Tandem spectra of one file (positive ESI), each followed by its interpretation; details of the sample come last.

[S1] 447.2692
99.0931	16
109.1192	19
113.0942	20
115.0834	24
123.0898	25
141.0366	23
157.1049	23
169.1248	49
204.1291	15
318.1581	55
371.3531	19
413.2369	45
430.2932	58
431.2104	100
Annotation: Unknown. tR 1.3 min.

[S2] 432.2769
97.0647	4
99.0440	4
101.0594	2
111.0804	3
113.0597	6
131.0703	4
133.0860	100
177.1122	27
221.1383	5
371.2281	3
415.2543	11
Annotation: Tentative formulas, best first: C22H42NO5S+, score 0.78. If C22H42NO5S+: fragments: 113.0597 C6H9O2+, 97.0647 C6H9O+. tR 2.4 min.

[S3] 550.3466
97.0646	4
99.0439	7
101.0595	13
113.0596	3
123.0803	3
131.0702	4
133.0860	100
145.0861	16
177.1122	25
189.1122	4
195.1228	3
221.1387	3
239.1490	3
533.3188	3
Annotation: By mass alone: 145.0861 C7H13O3+, 133.0860 C6H13O3+, 101.0595 C5H9O2+, 99.0439 C5H7O2+. Tentative formulas, best first: C25H54NNaO8P+, score 0.10. tR 2.4 min.

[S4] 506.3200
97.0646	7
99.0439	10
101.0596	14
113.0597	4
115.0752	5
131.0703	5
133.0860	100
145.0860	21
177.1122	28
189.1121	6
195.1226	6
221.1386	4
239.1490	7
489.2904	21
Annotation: By mass alone: 145.0860 C7H13O3+, 133.0860 C6H13O3+, 131.0703 C6H11O3+, 101.0596 C5H9O2+, 99.0439 C5H7O2+, 97.0646 C6H9O+. Tentative formulas, best first: C27H44N3O6+, score 0.37; C25H45N3NaO6+, score 0.11. tR 2.4 min.

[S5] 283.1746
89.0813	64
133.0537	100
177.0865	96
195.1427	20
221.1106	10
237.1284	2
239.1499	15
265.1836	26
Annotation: Composition C12H27O7+; not identified further. A better scan would help confirm this. Much of the strong signal is not assigned to this ion. tR 2.5 min.

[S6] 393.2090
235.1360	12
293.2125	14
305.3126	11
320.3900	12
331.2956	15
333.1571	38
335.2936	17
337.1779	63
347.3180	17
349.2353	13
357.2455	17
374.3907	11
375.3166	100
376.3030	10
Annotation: Composition C16H34NaO9+; not identified further. This ion alone may not settle the call. Much of the strong signal is not assigned to this ion. tR 2.6 min.

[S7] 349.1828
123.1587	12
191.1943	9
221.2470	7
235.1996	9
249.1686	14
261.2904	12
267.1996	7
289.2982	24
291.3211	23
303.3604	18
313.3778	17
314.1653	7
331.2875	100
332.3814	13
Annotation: Composition C14H30NaO8+; not identified further. This ion alone may not settle the call. Much of the strong signal is not assigned to this ion. tR 2.6 min.

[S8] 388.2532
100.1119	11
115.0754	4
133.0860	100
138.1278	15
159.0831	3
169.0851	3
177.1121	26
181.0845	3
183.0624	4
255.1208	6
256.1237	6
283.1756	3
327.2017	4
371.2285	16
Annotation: [M+NH4]+ of C16H34O9, probably Octaethylene glycol, OCCOCCOCCOCCOCCOCCOCCOCCO. tR 2.8 min.
Chance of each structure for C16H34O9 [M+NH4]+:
  87% Octaethylene glycol, OCCOCCOCCOCCOCCOCCOCCOCCO
  13% something else
Peak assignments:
  371.2285 C16H35O9+ (NH3 lost)
  177.1121 C8H17O4+ (piece *CCOCCOCCOCCO)
  133.0860 C6H13O3+ (piece *CCOCCOCCO)
  115.0754 C6H11O2+

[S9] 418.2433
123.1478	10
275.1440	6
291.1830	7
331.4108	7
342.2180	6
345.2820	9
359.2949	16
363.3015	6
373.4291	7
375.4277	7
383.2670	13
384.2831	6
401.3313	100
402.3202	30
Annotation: Ion formula probably C20H36NO8+. A better scan would help confirm this. Much of the strong signal is not assigned to this ion. tR 4.4 min.

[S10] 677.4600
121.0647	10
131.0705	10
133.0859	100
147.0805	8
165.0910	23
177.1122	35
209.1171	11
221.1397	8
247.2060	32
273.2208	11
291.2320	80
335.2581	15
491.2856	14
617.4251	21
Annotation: By mass alone: 165.0910 C10H13O2+, 133.0859 C6H13O3+, 131.0705 C6H11O3+, 121.0647 C8H9O+. tR 6.5 min.

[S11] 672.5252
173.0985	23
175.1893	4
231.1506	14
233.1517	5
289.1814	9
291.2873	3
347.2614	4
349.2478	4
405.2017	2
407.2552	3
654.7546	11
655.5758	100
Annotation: Composition C34H74NO11+; not identified further. A better scan would help confirm this. Much of the strong signal is not assigned to this ion. tR 6.7 min.

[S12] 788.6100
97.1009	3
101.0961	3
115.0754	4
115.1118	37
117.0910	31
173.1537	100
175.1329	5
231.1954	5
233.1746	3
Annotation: C40H86NO13+; most likely C40H82O13 as [M+NH4]+. No structure assigned. tR 7.1 min.
Chance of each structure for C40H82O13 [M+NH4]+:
  49% CCCCOCC(C)OCC(C)OCC(C)OCC(C)OCC(C)OCC(C)OCC(C)OCC(C)OCC(C)OCC(C)OCC(C)OCC(C)O
  15% CCCCOC(C)COC(C)COC(C)COC(C)COC(C)COC(C)COC(C)COC(C)COC(C)COC(C)COC(C)COC(C)CO
  36% something else
Peak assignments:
  231.1954 C13H27O3+
  175.1329 C9H19O3+
  173.1537 C10H21O2+
  117.0910 C6H13O2+
  115.1118 C7H15O+
  115.0754 C6H11O2+

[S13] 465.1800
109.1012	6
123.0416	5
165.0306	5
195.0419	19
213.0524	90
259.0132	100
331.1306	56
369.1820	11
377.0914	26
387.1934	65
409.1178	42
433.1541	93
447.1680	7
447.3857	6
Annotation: Ion formula probably C20H35O8P2+. tR 7.5 min.
Peak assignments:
  433.1541 C19H31O7P2+ (CH4O lost)
  409.1178 C16H27O8P2+ (C4H8 lost)
  377.0914 C15H23O7P2+ (C5H12O lost)
  369.1820 C19H30O5P+ (CH5O3P lost)
  259.0132 C6H13O7P2+
  195.0419 C6H12O5P+
  165.0306 C5H10O4P+
  109.1012 C8H13+

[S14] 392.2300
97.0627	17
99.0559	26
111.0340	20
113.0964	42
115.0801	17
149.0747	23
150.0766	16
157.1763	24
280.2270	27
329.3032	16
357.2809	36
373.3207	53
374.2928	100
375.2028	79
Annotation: By mass alone: 113.0964 C7H13O+. tR 8.5 min.

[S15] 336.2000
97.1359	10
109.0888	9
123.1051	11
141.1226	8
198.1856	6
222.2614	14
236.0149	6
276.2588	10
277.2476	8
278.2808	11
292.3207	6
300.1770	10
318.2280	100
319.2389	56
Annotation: Ion formula probably C15H30NO7+. This ion alone may not settle the call. Much of the strong signal is not assigned to this ion. tR 9.1 min.

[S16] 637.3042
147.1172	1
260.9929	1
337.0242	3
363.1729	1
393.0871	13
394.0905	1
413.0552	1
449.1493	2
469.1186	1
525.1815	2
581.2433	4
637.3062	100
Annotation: Neutral losses: C4H8 to 581.2433. By mass alone: 147.1172 C11H15+. Tentative formulas, best first: C33H51O8P2+, score 0.37. tR 9.8 min.

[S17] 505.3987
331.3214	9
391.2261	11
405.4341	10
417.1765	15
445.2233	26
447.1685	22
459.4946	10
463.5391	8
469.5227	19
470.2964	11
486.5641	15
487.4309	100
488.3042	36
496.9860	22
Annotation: Ion formula probably C30H53N2O4+. A better scan would help confirm this. Much of the strong signal is not assigned to this ion. tR 15.5 min.

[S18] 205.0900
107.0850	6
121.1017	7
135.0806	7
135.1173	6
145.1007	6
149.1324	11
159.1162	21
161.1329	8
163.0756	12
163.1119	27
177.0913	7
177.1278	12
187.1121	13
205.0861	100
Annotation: By mass alone: 145.1007 C11H13+. tR 17.1 min.

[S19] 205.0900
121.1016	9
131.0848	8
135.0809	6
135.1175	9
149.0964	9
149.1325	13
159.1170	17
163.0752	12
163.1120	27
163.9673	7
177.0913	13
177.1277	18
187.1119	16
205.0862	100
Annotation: No annotation. tR 17.8 min.

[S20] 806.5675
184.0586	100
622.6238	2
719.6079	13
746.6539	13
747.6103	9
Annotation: Ion formula probably C46H81NO8P+. A better scan would help confirm this. tR 17.9 min.

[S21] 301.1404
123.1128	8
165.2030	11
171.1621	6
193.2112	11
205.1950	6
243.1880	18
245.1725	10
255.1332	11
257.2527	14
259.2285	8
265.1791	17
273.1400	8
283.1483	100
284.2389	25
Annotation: Composition C16H22NaO4+; not identified further. This ion alone may not settle the call. Much of the strong signal is not assigned to this ion. tR 17.9 min.

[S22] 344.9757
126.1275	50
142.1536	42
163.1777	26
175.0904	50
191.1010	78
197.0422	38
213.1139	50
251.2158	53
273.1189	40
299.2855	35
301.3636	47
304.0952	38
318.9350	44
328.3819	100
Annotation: By mass alone: 126.1275 C8H16N+. tR 18.9 min.

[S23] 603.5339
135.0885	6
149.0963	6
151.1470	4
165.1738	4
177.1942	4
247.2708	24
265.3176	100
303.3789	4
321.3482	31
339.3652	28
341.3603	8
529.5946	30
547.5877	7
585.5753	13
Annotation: Ion formula probably C39H71O4+. Much of the strong signal is not assigned to this ion. tR 20.1 min.

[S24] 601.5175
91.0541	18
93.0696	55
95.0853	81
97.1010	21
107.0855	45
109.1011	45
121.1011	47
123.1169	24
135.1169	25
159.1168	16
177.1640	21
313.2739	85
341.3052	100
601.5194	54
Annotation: Ion formula probably C39H69O4+. tR 20.8 min.
Peak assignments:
  601.5194 precursor
  341.3052 C21H41O3+
  313.2739 C19H37O3+
  177.1640 C13H21+
  159.1168 C12H15+
  135.1169 C10H15+
  123.1169 C9H15+
  121.1011 C9H13+
  109.1011 C8H13+
  107.0855 C8H11+
  97.1010 C7H13+
  95.0853 C7H11+
  93.0696 C7H9+
  91.0541 C7H7+

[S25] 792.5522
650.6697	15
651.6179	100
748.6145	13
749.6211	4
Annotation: Ion formula probably C45H79NO8P+. Much of the strong signal is not assigned to this ion. tR 21.0 min.

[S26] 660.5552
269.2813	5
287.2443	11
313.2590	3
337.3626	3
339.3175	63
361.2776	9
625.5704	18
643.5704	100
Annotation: Composition C41H74NO5+; not identified further. A better scan would help confirm this. Much of the strong signal is not assigned to this ion. tR 22.4 min.

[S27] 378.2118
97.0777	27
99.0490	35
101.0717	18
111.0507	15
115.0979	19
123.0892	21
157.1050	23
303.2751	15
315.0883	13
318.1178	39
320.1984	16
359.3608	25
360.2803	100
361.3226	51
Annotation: By mass alone: 115.0979 C4H11N4+. tR 23.2 min.

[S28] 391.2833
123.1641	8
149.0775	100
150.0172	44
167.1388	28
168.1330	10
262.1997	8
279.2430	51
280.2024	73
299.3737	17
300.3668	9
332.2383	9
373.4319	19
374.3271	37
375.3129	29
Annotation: Composition C24H39O4+; not identified further. A better scan would help confirm this. Much of the strong signal is not assigned to this ion. tR 24.0 min.

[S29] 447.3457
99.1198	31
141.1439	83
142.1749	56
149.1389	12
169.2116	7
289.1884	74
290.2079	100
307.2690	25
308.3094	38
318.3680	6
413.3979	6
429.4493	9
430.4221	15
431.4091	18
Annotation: Ion formula probably C28H47O4+. Much of the strong signal is not assigned to this ion. tR 24.7 min.

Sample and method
Species: Homo sapiens
MS platform: LTQ Orbitrap Velos
Study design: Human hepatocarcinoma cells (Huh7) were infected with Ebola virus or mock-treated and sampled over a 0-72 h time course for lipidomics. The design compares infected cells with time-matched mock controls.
Run details: material: hepatocarcinoma cell line cells; time: 0 h; extract: chloroform/methanol lipid phase (MPLEx); treatment: Ebola virus infection; method: lipidomics LC-MS/MS positive mode, LTQ Orbitrap Velos
Data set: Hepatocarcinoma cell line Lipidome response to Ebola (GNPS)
Tags: omics, lipidomics, Ebola
